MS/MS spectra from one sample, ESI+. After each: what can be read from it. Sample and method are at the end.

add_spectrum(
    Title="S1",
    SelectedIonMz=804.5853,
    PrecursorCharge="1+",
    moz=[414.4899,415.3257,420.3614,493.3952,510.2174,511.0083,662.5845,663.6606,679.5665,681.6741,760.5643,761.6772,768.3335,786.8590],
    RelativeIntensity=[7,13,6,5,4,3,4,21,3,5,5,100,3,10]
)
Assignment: Tentative composition C47H83NO7P+. A better scan would help confirm this. Much of the strong signal is not assigned to this ion. Observed at 59.9 min.

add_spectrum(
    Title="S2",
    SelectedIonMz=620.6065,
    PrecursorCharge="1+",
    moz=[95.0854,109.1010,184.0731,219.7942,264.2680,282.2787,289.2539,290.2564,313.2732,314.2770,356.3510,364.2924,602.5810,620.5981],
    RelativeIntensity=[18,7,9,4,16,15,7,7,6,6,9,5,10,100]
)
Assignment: Fragments with one fitting formula: 109.1010 C8H13+, 95.0854 C7H11+. No confident formula. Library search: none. Observed at 60.0 min.

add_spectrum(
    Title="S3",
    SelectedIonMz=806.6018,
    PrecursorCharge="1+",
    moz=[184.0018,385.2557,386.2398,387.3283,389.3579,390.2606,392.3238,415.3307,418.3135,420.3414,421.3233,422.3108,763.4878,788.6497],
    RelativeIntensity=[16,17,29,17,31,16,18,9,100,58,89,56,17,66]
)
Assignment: Tentative composition C47H85NO7P+. A better scan would help confirm this. Observed at 60.0 min.

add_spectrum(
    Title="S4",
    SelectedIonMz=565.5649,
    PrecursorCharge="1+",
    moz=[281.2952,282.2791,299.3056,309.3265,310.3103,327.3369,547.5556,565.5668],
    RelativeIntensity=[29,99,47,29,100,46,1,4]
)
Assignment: [M+H]+ of C36H72N2O2; probably N-[2-(hexadecanoylamino)ethyl]octadecanamide, CCCCCCCCCCCCCCCCCC(=O)NCCNC(=O)CCCCCCCCCCCCCCC or a near isomer. Likely class: Fatty Acyls. Observed at 60.1 min.
Peak formulas, by exact mass: m/z 281.2952 C18H37N2+ | m/z 282.2791 C18H36NO+ | m/z 299.3056 C18H39N2O+ | m/z 309.3265 C20H41N2+ | m/z 310.3103 C20H40NO+ | m/z 327.3369 C20H43N2O+ | m/z 565.5668 C36H73N2O2+ (precursor)
Structure candidates for C36H72N2O2 [M+H]+, most likely first: N-[2-(hexadecanoylamino)ethyl]octadecanamide, CCCCCCCCCCCCCCCCCC(=O)NCCNC(=O)CCCCCCCCCCCCCCC (0.73) | something else (0.27)

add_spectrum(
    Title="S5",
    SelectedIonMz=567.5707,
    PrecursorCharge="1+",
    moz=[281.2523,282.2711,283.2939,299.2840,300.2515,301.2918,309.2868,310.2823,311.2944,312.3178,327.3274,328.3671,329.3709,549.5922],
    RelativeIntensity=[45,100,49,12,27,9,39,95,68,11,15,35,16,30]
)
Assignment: Tentative composition C36H73N2O2+. The selected precursor is its M+2 isotope peak. Observed at 60.2 min.

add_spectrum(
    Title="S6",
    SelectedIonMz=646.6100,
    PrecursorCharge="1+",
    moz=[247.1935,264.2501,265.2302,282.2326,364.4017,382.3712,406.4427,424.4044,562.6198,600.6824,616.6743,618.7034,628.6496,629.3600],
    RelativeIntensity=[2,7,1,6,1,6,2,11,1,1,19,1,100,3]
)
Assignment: The ion is C42H80NO3+. A better scan would help confirm this. Much of the strong signal is not assigned to this ion. Observed at 60.4 min.

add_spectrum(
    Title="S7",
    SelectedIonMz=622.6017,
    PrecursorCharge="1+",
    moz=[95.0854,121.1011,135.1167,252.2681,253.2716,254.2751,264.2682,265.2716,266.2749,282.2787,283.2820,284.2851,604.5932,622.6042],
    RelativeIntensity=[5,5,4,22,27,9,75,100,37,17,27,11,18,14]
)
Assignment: Likely inorganic or metal-containing ion. A better scan would help confirm this. Observed at 60.6 min.

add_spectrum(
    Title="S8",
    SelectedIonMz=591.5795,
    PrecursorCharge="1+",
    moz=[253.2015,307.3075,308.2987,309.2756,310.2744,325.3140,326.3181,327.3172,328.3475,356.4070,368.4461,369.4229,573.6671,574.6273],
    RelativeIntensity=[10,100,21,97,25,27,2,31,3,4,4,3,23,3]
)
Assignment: The ion is C38H75N2O2+. A better scan would help confirm this. Much of the strong signal is not assigned to this ion. Observed at 60.8 min.

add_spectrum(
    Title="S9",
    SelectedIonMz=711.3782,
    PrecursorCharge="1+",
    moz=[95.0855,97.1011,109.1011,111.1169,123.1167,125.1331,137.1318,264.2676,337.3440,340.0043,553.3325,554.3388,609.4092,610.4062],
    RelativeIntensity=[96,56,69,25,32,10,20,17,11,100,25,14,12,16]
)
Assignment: Fragments with one fitting formula: 137.1318 C10H17+, 123.1167 C9H15+, 111.1169 C8H15+, 109.1011 C8H13+, 97.1011 C7H13+, 95.0855 C7H11+. No confident formula. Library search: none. Observed at 60.9 min.

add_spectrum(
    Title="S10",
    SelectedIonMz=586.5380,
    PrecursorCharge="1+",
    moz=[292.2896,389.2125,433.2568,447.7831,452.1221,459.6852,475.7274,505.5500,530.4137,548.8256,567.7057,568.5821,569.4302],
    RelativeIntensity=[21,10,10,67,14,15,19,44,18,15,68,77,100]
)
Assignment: Likely inorganic or metal-containing ion. Observed at 60.9 min.

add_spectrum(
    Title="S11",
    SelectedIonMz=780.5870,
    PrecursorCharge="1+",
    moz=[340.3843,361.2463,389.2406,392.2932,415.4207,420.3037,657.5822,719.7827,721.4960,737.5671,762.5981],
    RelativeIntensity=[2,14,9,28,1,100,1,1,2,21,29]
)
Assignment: Tentative composition C45H83NO7P+. A better scan would help confirm this. Observed at 60.9 min.

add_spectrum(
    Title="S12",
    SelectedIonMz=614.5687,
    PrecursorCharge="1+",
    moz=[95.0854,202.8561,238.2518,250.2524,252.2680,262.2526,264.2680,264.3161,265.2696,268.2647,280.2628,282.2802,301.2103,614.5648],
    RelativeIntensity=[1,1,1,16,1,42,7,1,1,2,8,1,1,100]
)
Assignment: Ranked ion formulas (unconfirmed): C37H76NO5+ (score 0.81, explains 61%). Under C37H76NO5+: peaks explained: 280.2628 C18H34NO+, 264.2680 C18H34N+, 262.2526 C18H32N+, 250.2524 C17H32N+. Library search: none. Observed at 61.0 min.

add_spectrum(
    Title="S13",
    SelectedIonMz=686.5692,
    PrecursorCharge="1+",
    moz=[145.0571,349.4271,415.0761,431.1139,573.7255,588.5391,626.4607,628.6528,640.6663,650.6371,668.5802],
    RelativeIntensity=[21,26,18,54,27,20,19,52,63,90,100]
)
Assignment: The ion is C43H76NO5+. A better scan would help confirm this. Observed at 61.0 min.

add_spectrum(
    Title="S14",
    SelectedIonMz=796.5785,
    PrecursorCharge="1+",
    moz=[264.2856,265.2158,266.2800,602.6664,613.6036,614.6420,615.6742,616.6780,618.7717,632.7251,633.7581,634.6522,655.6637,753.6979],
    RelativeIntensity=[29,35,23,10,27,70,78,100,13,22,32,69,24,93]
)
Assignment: Tentative composition C43H84NNaO8P+. A better scan would help confirm this. Much of the strong signal is not assigned to this ion. Observed at 61.1 min.

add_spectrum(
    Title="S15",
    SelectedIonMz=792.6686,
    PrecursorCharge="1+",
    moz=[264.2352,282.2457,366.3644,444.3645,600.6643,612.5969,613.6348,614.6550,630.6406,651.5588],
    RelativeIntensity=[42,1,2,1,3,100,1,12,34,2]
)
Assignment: The ion is C48H90NO7+. A better scan would help confirm this. Observed at 61.1 min.

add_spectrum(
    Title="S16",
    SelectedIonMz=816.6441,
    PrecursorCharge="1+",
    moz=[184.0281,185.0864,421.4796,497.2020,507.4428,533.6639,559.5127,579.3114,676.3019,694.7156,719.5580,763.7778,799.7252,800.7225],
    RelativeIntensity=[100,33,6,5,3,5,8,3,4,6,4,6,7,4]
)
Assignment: Tentative composition C46H91NO8P+. Likely class: Glycerophospholipids. Observed at 61.1 min.
Peak formulas, by exact mass: m/z 184.0281 C8H9O3P+• | m/z 719.5580 C40H80O8P+ loss of C6H11N

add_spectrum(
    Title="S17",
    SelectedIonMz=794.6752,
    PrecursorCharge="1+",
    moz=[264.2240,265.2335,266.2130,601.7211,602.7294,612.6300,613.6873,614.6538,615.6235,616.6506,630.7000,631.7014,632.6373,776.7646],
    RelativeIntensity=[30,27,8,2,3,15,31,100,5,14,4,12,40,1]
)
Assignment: Tentative composition C48H90NO7+. The selected precursor is its M+2 isotope peak. Observed at 61.1 min.

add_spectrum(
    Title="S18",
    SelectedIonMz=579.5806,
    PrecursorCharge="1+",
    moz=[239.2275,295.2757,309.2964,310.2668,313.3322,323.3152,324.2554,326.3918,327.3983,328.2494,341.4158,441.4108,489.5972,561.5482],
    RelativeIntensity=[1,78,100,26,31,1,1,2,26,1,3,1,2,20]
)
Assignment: The ion is C37H75N2O2+. A better scan would help confirm this. Observed at 61.2 min.

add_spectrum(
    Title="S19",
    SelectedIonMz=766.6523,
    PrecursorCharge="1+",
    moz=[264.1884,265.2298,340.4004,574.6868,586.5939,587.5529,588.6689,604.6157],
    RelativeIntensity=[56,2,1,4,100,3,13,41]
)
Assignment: A weak lead: HexCer 40:1;O2, C46H89NO8, [M+H-H2O]+. Observed at 61.2 min.
Peak formulas, by exact mass: m/z 586.5939 C40H76NO+ loss of C6H12O6

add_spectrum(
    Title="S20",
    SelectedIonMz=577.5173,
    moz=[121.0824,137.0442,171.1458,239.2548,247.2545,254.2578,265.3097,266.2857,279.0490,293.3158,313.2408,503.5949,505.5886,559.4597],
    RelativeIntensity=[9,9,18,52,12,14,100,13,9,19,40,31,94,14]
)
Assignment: The ion is C37H69O4+. A better scan would help confirm this. Observed at 61.2 min.

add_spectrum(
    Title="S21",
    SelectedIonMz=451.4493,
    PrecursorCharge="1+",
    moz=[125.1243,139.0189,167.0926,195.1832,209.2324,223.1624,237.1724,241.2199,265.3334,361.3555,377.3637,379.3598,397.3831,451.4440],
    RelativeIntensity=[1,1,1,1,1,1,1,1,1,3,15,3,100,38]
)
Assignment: Tentative composition C30H59O2+. Another ion of the same compound would help confirm this. Much of the strong signal is not assigned to this ion. Observed at 61.3 min.

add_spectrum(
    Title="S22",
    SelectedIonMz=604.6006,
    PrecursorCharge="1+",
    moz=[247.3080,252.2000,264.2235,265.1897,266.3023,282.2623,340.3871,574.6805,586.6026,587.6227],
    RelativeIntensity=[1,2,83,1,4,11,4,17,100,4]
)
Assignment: The ion is C40H78NO2+. A better scan would help confirm this. Much of the strong signal is not assigned to this ion. Observed at 61.3 min.

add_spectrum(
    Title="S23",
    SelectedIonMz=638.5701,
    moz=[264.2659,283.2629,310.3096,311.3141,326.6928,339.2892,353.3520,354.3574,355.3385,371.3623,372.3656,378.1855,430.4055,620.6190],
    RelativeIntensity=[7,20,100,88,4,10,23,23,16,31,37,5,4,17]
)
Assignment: Tentative composition C39H76NO5+. Observed at 61.6 min.

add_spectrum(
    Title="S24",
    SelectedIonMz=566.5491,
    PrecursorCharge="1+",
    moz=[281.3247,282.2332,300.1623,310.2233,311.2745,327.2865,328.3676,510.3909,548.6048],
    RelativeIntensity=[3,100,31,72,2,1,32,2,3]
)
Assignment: The ion is C36H72NO3+. A better scan would help confirm this. Observed at 61.7 min.

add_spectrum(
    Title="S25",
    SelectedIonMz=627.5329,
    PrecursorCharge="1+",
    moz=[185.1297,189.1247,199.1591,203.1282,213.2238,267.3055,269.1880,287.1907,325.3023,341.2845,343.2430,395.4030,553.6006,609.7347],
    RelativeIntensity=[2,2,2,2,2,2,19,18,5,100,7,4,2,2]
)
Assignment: Tentative composition C41H71O4+. Observed at 61.7 min.
Peak formulas, by exact mass: m/z 341.2845 C24H37O+ | m/z 343.2430 C26H31+

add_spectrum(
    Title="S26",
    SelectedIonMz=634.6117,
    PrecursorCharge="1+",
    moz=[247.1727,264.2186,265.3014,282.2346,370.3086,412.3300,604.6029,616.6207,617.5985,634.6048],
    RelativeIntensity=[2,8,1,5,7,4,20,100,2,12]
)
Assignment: The ion is C41H80NO3+. A better scan would help confirm this. Much of the strong signal is not assigned to this ion. Observed at 61.7 min.

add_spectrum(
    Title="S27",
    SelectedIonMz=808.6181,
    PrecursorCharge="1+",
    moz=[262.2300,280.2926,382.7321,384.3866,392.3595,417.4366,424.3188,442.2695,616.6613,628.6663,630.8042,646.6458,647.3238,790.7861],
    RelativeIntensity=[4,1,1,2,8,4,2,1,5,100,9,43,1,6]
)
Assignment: The ion is C47H87NO7P+. A better scan would help confirm this. Much of the strong signal is not assigned to this ion. Observed at 61.8 min.

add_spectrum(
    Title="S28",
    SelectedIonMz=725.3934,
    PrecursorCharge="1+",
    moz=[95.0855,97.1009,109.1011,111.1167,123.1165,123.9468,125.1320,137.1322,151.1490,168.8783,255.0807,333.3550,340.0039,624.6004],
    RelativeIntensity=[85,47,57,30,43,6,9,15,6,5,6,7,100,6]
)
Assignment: Fragments with one fitting formula: 137.1322 C10H17+, 125.1320 C9H17+, 123.1165 C9H15+, 111.1167 C8H15+, 109.1011 C8H13+, 97.1009 C7H13+, 95.0855 C7H11+. No confident formula. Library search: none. Observed at 62.0 min.

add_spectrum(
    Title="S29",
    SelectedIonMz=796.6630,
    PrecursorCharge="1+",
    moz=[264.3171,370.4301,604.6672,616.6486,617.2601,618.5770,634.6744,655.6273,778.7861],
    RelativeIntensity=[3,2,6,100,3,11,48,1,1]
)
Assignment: The ion is C47H90NO8+. Likely class: Sphingolipids. A better scan would help confirm this. Observed at 62.0 min.

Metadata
Organism or sample type: Mus musculus
Instrument: LTQ Orbitrap Velos
Preparation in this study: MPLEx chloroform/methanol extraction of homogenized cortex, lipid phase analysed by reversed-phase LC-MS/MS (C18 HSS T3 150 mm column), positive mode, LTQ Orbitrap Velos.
Strain: C57BL/6J
Time: 1 days
Extract: MPLEx chloroform/methanol, lipid phase
Material: brain cortex
Method: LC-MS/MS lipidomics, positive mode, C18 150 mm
Treatment: wild-type West Nile virus
Study: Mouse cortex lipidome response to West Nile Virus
